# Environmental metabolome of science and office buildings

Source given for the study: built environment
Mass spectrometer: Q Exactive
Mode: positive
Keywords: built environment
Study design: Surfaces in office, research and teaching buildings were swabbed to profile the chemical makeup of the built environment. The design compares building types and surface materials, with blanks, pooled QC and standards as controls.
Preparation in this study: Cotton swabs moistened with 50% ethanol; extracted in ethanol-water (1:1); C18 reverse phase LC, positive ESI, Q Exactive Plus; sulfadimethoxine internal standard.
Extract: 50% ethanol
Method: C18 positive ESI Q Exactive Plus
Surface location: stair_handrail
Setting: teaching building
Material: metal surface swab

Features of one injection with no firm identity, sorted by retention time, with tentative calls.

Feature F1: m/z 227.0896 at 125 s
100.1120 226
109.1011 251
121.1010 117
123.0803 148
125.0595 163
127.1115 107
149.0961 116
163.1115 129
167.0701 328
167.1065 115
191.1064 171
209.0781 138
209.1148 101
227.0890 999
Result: Losses from the precursor: H2O to 209.0781. Low-mass fragments fit 149.0961 C10H13O+, 127.1115 C8H15O+, 125.0595 C7H9O2+, 123.0803 C8H11O+, 121.1010 C9H13+, 109.1011 C8H13+. Formula: undetermined. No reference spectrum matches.

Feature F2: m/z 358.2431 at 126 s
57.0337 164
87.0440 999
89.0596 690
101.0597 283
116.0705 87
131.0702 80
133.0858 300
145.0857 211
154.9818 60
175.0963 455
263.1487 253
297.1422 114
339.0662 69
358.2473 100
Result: Ion formula probably C15H36NO8+. Estimated probability 0.59.
Peaks: m/z 358.2473 C15H36NO8+ (precursor) | m/z 263.1487 C12H23O6+ (C3H13NO2 lost) | m/z 175.0963 C8H15O4+ | m/z 145.0857 C7H13O3+ | m/z 133.0858 C6H13O3+ | m/z 131.0702 C6H11O3+ | m/z 101.0597 C5H9O2+ | m/z 89.0596 C4H9O2+ | m/z 87.0440 C4H7O2+ | m/z 57.0337 C3H5O+

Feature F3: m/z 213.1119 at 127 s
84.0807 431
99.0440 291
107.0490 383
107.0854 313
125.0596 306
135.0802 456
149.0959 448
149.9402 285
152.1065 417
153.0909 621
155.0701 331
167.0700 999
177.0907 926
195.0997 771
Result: Losses from the precursor: 2 H2O to 177.0907, C2H6O to 167.0700, C2H4O2 to 153.0909, CH2O2 + H2O to 149.0959. Low-mass fragments fit 155.0701 C8H11O3+, 152.1065 C9H14NO+, 149.0959 C10H13O+, 135.0802 C9H11O+, 125.0596 C7H9O2+, 107.0854 C8H11+, 107.0490 C7H7O+, 99.0440 C5H7O2+, 84.0807 C5H10N+. Often a marker: 84.0807 (lysine or pipecolate immonium); isomers are possible. Formula: undetermined. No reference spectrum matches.

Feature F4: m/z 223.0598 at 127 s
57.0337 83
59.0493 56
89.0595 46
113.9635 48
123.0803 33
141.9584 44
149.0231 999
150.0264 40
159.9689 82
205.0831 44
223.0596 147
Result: Ion formula probably C11H11O5+. Estimated probability 0.65.
Peaks: m/z 223.0596 C11H11O5+ (precursor) | m/z 149.0231 C8H5O3+ (C3H6O2 lost) | m/z 59.0493 C3H7O+ | m/z 57.0337 C3H5O+

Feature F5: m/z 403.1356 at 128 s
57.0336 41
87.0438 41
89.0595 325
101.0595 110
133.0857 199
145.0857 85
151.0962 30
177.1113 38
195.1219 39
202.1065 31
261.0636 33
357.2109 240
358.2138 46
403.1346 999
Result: Ion formula probably C19H24NaO8+. A better scan would help confirm this. Estimated probability 0.72.
Peaks: m/z 403.1346 C19H24NaO8+ (precursor) | m/z 195.1219 C8H19O5+ | m/z 177.1113 C8H17O4+ | m/z 151.0962 C6H15O4+ | m/z 145.0857 C7H13O3+ | m/z 133.0857 C6H13O3+ | m/z 101.0595 C5H9O2+ | m/z 89.0595 C4H9O2+ | m/z 87.0438 C4H7O2+ | m/z 57.0336 C3H5O+

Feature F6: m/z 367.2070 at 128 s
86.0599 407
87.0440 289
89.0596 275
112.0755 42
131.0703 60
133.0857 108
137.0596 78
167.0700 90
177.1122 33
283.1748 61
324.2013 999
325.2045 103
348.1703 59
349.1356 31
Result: Losses from the precursor: HNCO to 324.2013. Low-mass fragments fit 137.0596 C8H9O2+, 133.0857 C6H13O3+, 131.0703 C6H11O3+, 89.0596 C4H9O2+, 87.0440 C4H7O2+, 86.0599 C4H8NO+. Often a marker: 89.0596 (polyethylene glycol unit); isomers are possible. Formula candidates: C15H31N2O8+ 0.31. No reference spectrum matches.

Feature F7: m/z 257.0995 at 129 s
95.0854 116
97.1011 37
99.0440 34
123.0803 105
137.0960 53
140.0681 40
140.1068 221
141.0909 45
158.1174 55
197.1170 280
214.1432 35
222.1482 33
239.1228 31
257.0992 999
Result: Ion formula probably C10H18NaO6+. Another ion of the same compound would help confirm this.

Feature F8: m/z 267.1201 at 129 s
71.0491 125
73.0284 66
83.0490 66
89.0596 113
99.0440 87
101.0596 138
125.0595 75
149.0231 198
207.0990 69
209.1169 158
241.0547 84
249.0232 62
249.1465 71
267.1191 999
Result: Ion C12H20NaO5+, likely [M+Na]+ of C12H20O5; structure open. A better scan would help confirm this. Estimated probability 0.79.
Peaks: m/z 267.1191 C12H20NaO5+ (precursor) | m/z 209.1169 C12H17O3+ (H3NaO2 lost) | m/z 207.0990 C10H16NaO3+ (C2H4O2 lost) | m/z 125.0595 C7H9O2+ | m/z 101.0596 C5H9O2+ | m/z 99.0440 C5H7O2+ | m/z 89.0596 C4H9O2+ | m/z 83.0490 C5H7O+ | m/z 73.0284 C3H5O2+ | m/z 71.0491 C4H7O+

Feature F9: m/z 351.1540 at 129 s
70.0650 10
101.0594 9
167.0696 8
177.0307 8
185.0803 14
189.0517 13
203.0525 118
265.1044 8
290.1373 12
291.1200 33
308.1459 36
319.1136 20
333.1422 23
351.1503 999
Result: Low-mass fragments fit 101.0594 C5H9O2+, 70.0650 C4H8N+. Formula: undetermined. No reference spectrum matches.

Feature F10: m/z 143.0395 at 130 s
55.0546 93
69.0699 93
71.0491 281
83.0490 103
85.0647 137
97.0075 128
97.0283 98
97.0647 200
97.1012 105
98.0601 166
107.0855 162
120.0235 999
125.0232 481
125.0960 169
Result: Low-mass fragments fit 98.0601 C5H8NO+, 97.0647 C6H9O+, 83.0490 C5H7O+, 71.0491 C4H7O+, 69.0699 C5H9+. Formula: undetermined. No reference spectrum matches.

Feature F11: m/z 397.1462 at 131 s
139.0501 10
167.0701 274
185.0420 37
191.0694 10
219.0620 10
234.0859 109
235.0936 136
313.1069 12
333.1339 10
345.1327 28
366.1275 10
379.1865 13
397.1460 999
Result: Tentatively Dihydrosyringin, COc1cc(CCCO)cc(OC)c1OC1OC(CO)C(O)C(O)C1O or a related isomer (C17H26O9, [M+Na]+). Estimated probability 0.51.
Possible structures for C17H26O9 [M+Na]+ (probability): Dihydrosyringin, COc1cc(CCCO)cc(OC)c1OC1OC(CO)C(O)C(O)C1O 0.41 | something else 0.59
Peaks: m/z 397.1460 C17H26NaO9+ (precursor) | m/z 235.0936 C11H16NaO4+ | m/z 234.0859 C11H15NaO4+• | m/z 185.0420 C6H10NaO5+ | m/z 167.0701 C9H11O3+

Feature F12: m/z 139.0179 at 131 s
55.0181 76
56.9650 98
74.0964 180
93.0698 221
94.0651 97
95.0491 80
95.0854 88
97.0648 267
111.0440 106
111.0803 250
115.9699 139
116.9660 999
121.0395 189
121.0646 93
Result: Formula: undetermined. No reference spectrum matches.

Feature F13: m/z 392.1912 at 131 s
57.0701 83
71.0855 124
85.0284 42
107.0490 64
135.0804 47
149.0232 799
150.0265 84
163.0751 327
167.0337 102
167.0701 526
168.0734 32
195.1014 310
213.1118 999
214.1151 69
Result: Tentatively Dihydrosyringin, COc1cc(CCCO)cc(OC)c1OC1OC(CO)C(O)C(O)C1O or a related isomer (C17H26O9, [M+NH4]+). Likely class: Organooxygen compounds. Estimated probability 0.62.
Possible structures for C17H26O9 [M+NH4]+ (probability): Dihydrosyringin, COc1cc(CCCO)cc(OC)c1OC1OC(CO)C(O)C(O)C1O 0.62 | something else 0.38
Peaks: m/z 213.1118 C11H17O4+ | m/z 195.1014 C11H15O3+ | m/z 167.0701 C9H11O3+ | m/z 167.0337 C8H7O4+ | m/z 163.0751 C10H11O2+ | m/z 149.0232 C8H5O3+ | m/z 135.0804 C9H11O+ | m/z 107.0490 C7H7O+ | m/z 85.0284 C4H5O2+ | m/z 71.0855 C5H11+ | m/z 57.0701 C4H9+

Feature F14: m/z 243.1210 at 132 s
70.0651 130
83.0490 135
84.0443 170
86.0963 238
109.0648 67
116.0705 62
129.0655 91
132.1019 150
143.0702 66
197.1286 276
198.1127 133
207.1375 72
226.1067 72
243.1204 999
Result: Low-mass fragments fit 143.0702 C7H11O3+, 132.1019 C6H14NO2+, 109.0648 C7H9O+, 86.0963 C5H12N+, 84.0443 C4H6NO+, 83.0490 C5H7O+, 70.0651 C4H8N+. Often a marker: 86.0963 (leucine or isoleucine immonium), 84.0443 (glutamate or glutamine fragment), 70.0651 (proline immonium); isomers are possible. Formula: undetermined. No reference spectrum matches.

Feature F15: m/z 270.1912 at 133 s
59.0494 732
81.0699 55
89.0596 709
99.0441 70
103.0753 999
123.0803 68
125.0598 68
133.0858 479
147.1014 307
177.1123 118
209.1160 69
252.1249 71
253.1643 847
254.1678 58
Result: Likely 2,5,8,11,14-Pentaoxahexadecan-16-ol, COCCOCCOCCOCCOCCO (C11H24O6, [M+NH4]+). Likely class: Organooxygen compounds. Estimated probability 0.86.
Possible structures for C11H24O6 [M+NH4]+ (probability): 2,5,8,11,14-Pentaoxahexadecan-16-ol, COCCOCCOCCOCCOCCO 0.86 | something else 0.14
Peaks: m/z 253.1643 C11H25O6+ (NH3 lost) | m/z 177.1123 C8H17O4+ (C3H11NO2 lost) | m/z 147.1014 C7H15O3+ (piece *CCOCCOCCOC) | m/z 133.0858 C6H13O3+ | m/z 125.0598 C7H9O2+ | m/z 123.0803 C8H11O+ | m/z 103.0753 C5H11O2+ (piece *CCOCCOC) | m/z 99.0441 C5H7O2+ | m/z 89.0596 C4H9O2+ | m/z 81.0699 C6H9+ | m/z 59.0494 C3H7O+
